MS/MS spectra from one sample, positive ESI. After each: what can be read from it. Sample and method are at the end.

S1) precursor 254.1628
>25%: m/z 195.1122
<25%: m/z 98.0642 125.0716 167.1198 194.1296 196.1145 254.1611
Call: Tentative composition C11H20N5O2+. This scan alone may not settle the call. (p = 0.52). Retention 0.6 min.
Structure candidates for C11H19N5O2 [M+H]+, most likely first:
Verpacamide A, NC(N)=NCCCC1NC(=O)C2CCCN2C1=O: 0.29
other: 0.71

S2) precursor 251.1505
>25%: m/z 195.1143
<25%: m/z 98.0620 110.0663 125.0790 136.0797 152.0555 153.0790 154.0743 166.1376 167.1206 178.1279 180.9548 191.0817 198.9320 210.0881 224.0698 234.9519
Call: Ion C12H19N4O2+, likely [M+H]+ of C12H18N4O2; structure open. Class: Carboxylic acids and derivatives. This scan alone may not settle the call. (p = 0.74). Retention 0.6 min.
Structure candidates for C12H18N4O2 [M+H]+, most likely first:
Cyclo(histidyl-leucyl), CC(C)CC1NC(=O)C(Cc2cnc[nH]2)NC1=O: 0.30
other: 0.70

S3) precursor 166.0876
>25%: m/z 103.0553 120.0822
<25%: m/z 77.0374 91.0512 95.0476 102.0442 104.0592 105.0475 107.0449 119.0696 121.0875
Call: Precursor loses CH2O2 to 120.0822. Tentatively Phenylalanine, NC(Cc1ccccc1)C(=O)O (C9H11NO2, [M+H]+). (p = 0.66). Retention 0.7 min.
Structure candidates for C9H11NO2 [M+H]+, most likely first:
Phenylalanine, NC(Cc1ccccc1)C(=O)O: 0.66
other: 0.34

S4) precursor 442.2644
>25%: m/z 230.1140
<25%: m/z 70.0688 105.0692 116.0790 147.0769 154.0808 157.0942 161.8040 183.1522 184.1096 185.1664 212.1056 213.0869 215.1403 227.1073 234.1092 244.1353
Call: Ion C20H36N5O6+, likely [M+H]+ of C20H35N5O6; structure open. This scan alone may not settle the call. (p = 0.75). Retention 1.7 min.
Structure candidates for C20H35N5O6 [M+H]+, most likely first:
CCC(C)C(N)C(=O)NC(C(=O)N1CCCC1C(=O)NC(CC(N)=O)C(=O)O)C(C)C (in silico): 0.08
CC(C)CC(N)C(=O)NC(C(=O)N1CCCC1C(=O)NC(CC(N)=O)C(=O)O)C(C)C (in silico): 0.04
other: 0.88

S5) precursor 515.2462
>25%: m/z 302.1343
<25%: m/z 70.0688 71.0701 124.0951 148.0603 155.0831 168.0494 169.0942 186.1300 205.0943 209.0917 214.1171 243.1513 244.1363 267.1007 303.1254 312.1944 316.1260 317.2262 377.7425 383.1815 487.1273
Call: Ion C21H35N6O9+, likely [M+H]+ of C21H34N6O9; structure open. This scan alone may not settle the call. (p = 0.87). Retention 1.8 min.
Structure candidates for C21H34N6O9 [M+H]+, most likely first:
CC(C)C(NC(=O)C(N)CC(N)=O)C(=O)N1CCCC1C(=O)NCC(=O)NC(CCC(=O)O)C(=O)O (in silico): 0.17
other: 0.83

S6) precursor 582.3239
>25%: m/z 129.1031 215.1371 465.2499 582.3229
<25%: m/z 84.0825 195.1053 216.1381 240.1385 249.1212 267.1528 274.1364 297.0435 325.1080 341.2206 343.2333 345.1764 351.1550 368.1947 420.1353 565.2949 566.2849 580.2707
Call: Ion C26H44N7O8+, likely [M+H]+ of C26H43N7O8; structure open. This scan alone may not settle the call. (p = 0.88). Retention 1.8 min.

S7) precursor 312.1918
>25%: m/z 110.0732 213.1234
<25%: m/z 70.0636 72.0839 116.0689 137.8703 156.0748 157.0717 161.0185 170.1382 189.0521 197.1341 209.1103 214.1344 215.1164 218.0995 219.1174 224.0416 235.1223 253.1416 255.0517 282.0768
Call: Main product ions: 214.1344 C13H16N3+, 213.1234 C10H17N2O3+, 70.0636 C4H8N+. [M+H]+ of C15H25N3O4; probably Val-pro-pro, CC(C)C(N)C(=O)N1CCCC1C(=O)N1CCCC1C(=O)O or a near isomer. (p = 0.75). Retention 1.8 min.
Structure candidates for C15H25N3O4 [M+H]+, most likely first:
Val-pro-pro, CC(C)C(N)C(=O)N1CCCC1C(=O)N1CCCC1C(=O)O: 0.43
CCCC(N)C(=O)N1CCCC1C(=O)N1CCCC1C(=O)O (in silico): 0.04
other: 0.53

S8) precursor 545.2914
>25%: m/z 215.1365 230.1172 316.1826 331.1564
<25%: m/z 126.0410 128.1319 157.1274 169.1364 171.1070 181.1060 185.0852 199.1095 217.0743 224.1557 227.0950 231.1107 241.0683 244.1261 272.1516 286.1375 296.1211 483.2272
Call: Ion C23H41N6O9+, likely [M+H]+ of C23H40N6O9; structure open. Class: Carboxylic acids and derivatives. This scan alone may not settle the call. (p = 0.86). Retention 1.9 min.
Structure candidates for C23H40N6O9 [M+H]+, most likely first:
CC(C)C(NC(=O)C1CCCN1C(=O)C(NC(=O)C(CCC(N)=O)NC(=O)C(N)C(C)O)C(C)O)C(=O)O (in silico): 0.15
other: 0.85

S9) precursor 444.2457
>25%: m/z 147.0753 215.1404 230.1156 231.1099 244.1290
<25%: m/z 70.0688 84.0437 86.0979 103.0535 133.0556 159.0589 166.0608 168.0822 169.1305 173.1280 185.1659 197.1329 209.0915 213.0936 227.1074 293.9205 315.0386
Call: Ion C19H34N5O7+, likely [M+H]+ of C19H33N5O7; structure open. This scan alone may not settle the call. (p = 0.81). Retention 1.9 min.
Structure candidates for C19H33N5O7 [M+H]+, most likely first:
CC(C)C(NC(=O)C(N)C(C)O)C(=O)N1CCCC1C(=O)NC(CCC(N)=O)C(=O)O (in silico): 0.06
CCC(C)C(NC(=O)C(N)CO)C(=O)N1CCCC1C(=O)NC(CCC(N)=O)C(=O)O (in silico): 0.04
other: 0.90

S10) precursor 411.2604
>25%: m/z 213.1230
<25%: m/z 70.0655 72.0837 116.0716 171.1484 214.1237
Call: Peaks explained: 213.1230 C10H17N2O3+, 171.1484 C9H19N2O+. [M+H]+ of C20H34N4O5; probably CC(C)C(N)C(=O)NC(C(=O)N1CCCC1C(=O)N1CCCC1C(=O)O)C(C)C or a near isomer. Class: Polypeptides. (p = 0.75). Retention 2.0 min.
Structure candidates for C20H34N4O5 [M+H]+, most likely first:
CC(C)C(N)C(=O)NC(C(=O)N1CCCC1C(=O)N1CCCC1C(=O)O)C(C)C: 0.75
other: 0.25

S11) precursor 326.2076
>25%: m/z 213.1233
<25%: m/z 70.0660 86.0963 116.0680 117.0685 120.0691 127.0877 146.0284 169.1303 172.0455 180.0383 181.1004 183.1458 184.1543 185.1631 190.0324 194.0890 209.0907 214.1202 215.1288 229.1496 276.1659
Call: Peaks explained: 213.1233 C10H17N2O3+, 181.1004 C14H13+, 117.0685 C9H9+, 70.0660 C4H8N+. Tentative composition C16H28N3O4+. (p = 0.58). Retention 2.0 min.
Structure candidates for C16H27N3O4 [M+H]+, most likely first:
Ile-Pro-Pro, CCC(C)C(N)C(=O)N1CCCC1C(=O)N1CCCC1C(=O)O: 0.38
Leu-Pro-Pro, CC(C)CC(N)C(=O)N1CCCC1C(=O)N1CCCC1C(=O)O: 0.13
other: 0.49

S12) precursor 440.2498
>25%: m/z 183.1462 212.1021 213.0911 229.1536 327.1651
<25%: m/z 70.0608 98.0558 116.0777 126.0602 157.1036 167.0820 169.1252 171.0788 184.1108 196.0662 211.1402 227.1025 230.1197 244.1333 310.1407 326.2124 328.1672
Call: Ion C20H34N5O6+, likely [M+H]+ of C20H33N5O6; structure open. This scan alone may not settle the call. (p = 0.88). Retention 2.0 min.
Structure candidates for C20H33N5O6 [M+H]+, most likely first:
CCC(C)C(N)C(=O)N1CCCC1C(=O)NC(CC(N)=O)C(=O)N1CCCC1C(=O)O (in silico): 0.05
CC(C)CC(N)C(=O)N1CCCC1C(=O)NC(CC(N)=O)C(=O)N1CCCC1C(=O)O (in silico): 0.05
other: 0.90

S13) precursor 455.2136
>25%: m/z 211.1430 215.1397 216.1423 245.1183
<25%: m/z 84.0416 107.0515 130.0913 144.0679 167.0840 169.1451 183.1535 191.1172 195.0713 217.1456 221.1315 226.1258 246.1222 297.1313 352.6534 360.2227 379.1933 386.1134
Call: Ion C20H31N4O8+, likely [M+H]+ of C20H30N4O8; structure open. This scan alone may not settle the call. (p = 0.85). Retention 2.1 min.
Structure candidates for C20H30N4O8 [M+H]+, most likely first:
CC(C)C(NC(=O)C1CCCN1C(=O)C(CCC(=O)O)NC(=O)C1CCC(=O)N1)C(=O)O (in silico): 0.18
other: 0.82

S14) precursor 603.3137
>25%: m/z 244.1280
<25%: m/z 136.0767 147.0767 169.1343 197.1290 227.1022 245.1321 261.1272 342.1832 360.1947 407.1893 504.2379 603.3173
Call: Assigned ions: 197.1290 C10H17N2O2+, 169.1343 C9H17N2O+, 147.0767 C5H11N2O3+. [M+H]+ of C29H42N6O8; probably CC(C)C(N)C(=O)N1CCCC1C(=O)NC(Cc1ccc(O)cc1)C(=O)N1CCCC1C(=O)NC(CCC(N)=O)C(=O)O or a near isomer. Class: Polypeptides. (p = 0.76). Retention 2.1 min.
Structure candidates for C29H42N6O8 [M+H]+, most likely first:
CC(C)C(N)C(=O)N1CCCC1C(=O)NC(Cc1ccc(O)cc1)C(=O)N1CCCC1C(=O)NC(CCC(N)=O)C(=O)O: 0.76
other: 0.24

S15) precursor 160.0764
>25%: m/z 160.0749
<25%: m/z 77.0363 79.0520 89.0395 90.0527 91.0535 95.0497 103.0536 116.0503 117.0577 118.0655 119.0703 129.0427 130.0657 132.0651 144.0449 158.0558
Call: Precursor loses CH2O to 130.0657, C2H2O to 118.0655. Peaks explained: 118.0655 C8H8N+, 95.0497 C6H7O+. Ion C10H10NO+, likely [M+H]+ of C10H9NO; structure open. (p = 0.87). Retention 2.1 min.
Structure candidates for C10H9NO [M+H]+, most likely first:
4,5-dimethylindol-2-one, Cc1ccc2c(c1C)=CC(=O)N=2: 0.11
7,8-dihydro-4H-chromene-3-carbonitrile, N#CC1=COC2=C(C=CCC2)C1: 0.06
2-benzylidene-3H-1,3-oxazole, C1=COC(=Cc2ccccc2)N1: 0.04
Hydroxymethylquinoline, Cc1cc(O)c2ccccc2n1: 0.03
other: 0.76

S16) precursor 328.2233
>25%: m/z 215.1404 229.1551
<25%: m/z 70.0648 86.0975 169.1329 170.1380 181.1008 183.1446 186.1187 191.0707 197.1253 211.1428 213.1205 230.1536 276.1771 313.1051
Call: Main product ions: 229.1551 C11H21N2O3+, 215.1404 C10H19N2O3+. Ion C16H30N3O4+, likely [M+H]+ of C16H29N3O4; structure open. (p = 0.96). Retention 2.2 min.
Structure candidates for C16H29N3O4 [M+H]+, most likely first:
Diprotin B, CC(C)CC(NC(=O)C1CCCN1C(=O)C(N)C(C)C)C(=O)O: 0.14
CCC(C)C(NC(=O)C1CCCN1C(=O)C(N)C(C)C)C(=O)O: 0.10
other: 0.76

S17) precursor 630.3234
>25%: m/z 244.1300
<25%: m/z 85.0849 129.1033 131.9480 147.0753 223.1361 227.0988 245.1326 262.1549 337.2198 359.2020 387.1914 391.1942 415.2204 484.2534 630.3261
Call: Ion C30H44N7O8+, likely [M+H]+ of C30H43N7O8; structure open. Class: Polypeptides. This scan alone may not settle the call. (p = 0.92). Retention 2.3 min.
Structure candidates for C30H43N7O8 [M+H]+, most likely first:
NCCCCC(NC(=O)C1CCC(=O)N1)C(=O)NC(Cc1ccccc1)C(=O)N1CCCC1C(=O)NC(CCC(N)=O)C(=O)O (in silico): 0.21
other: 0.79

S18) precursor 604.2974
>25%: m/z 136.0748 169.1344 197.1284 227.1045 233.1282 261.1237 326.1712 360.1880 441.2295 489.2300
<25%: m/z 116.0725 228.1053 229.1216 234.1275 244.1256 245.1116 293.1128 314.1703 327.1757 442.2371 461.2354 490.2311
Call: Main product ions: 489.2300 C24H33N4O7+, 261.1237 C14H17N2O3+, 233.1282 C13H17N2O2+, 197.1284 C10H17N2O2+, 169.1344 C9H17N2O+, 136.0748 C8H10NO+. [M+H]+ of C29H41N5O9; probably beta-casochemotide-1, CC(C)C(NC(=O)C1CCCN1C(=O)C(N)Cc1ccc(O)cc1)C(=O)NC(CCC(=O)O)C(=O)N1CCCC1C(=O)O or a near isomer. Class: Polypeptides. (p = 0.72). Retention 2.3 min.
Structure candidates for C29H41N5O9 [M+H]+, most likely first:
beta-casochemotide-1, CC(C)C(NC(=O)C1CCCN1C(=O)C(N)Cc1ccc(O)cc1)C(=O)NC(CCC(=O)O)C(=O)N1CCCC1C(=O)O: 0.72
other: 0.28

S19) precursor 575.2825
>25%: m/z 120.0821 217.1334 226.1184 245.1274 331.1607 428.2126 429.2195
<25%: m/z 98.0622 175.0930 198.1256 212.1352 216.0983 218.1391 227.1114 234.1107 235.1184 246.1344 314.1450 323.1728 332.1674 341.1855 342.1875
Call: Precursor loses C6H10O4 to 429.2195. Fragment formulas: 245.1274 C14H17N2O2+, 226.1184 C10H16N3O3+, 217.1334 C13H17N2O+. [M+H]+ of C27H38N6O8; probably NC(=O)CCC(NC(=O)C1CCCN1C(=O)C1CCCN1C(=O)C(N)Cc1ccccc1)C(=O)NC(CO)C(=O)O or a near isomer. (p = 0.74). Retention 2.3 min.
Structure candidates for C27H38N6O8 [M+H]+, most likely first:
NC(=O)CCC(NC(=O)C1CCCN1C(=O)C1CCCN1C(=O)C(N)Cc1ccccc1)C(=O)NC(CO)C(=O)O: 0.74
other: 0.26

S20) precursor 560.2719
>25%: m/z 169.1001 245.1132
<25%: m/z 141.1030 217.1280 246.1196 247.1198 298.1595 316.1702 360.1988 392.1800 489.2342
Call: Fragments: 489.2342 C24H33N4O7+, 246.1196 C8H16N5O4+, 245.1132 C10H17N2O5+, 217.1280 C8H17N4O3+, 169.1001 C13H13+, 141.1030 C7H13N2O+. [M+H]+ of C27H37N5O8; probably CC(N)C(=O)N1CCCC1C(=O)NC(Cc1ccccc1)C(=O)N1CCCC1C(=O)NC(CCC(=O)O)C(=O)O or a near isomer. Class: Polypeptides. (p = 0.76). Retention 2.3 min.
Structure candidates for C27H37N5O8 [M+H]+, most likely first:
CC(N)C(=O)N1CCCC1C(=O)NC(Cc1ccccc1)C(=O)N1CCCC1C(=O)NC(CCC(=O)O)C(=O)O: 0.76
other: 0.24

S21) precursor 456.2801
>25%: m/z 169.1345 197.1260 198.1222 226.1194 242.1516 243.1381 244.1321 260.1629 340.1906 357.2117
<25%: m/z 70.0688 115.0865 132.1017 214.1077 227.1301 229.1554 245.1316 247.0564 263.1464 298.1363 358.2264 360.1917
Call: Assigned ions: 357.2117 C16H29N4O5+, 243.1381 C16H19O2+, 226.1194 C10H16N3O3+, 198.1222 C9H16N3O2+, 197.1260 C5H17N4O4+, 169.1345 C9H17N2O+. Ion C21H38N5O6+, likely [M+H]+ of C21H37N5O6; structure open. (p = 0.78). Retention 2.4 min.
Structure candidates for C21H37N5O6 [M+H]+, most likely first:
CC(C)CC(NC(=O)C(CCC(N)=O)NC(=O)C1CCCN1C(=O)C(N)C(C)C)C(=O)O (in silico): 0.07
CCC(C)C(NC(=O)C(CCC(N)=O)NC(=O)C1CCCN1C(=O)C(N)C(C)C)C(=O)O (in silico): 0.04
other: 0.89

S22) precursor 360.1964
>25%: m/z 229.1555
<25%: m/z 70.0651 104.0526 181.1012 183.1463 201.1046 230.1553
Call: Fragment formulas: 229.1555 C11H21N2O3+, 201.1046 C9H17N2OS+, 104.0526 C4H10NS+, 70.0651 C4H8N+. Ion C16H30N3O4S+, likely [M+H]+ of C16H29N3O4S; structure open. (p = 0.90). Retention 2.4 min.
Structure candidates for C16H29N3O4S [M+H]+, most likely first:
Met-Pro-Ile, CCC(C)C(NC(=O)C1CCCN1C(=O)C(N)CCSC)C(=O)O: 0.26
Met-Pro-Leu, CSCCC(N)C(=O)N1CCCC1C(=O)NC(CC(C)C)C(=O)O: 0.21
other: 0.53

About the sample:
Organism: Pseudomonas aeruginosa
Acquired on: microTOF LC
Strain: PA14
Genotype: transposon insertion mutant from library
Extract: ethyl acetate/methanol
Study: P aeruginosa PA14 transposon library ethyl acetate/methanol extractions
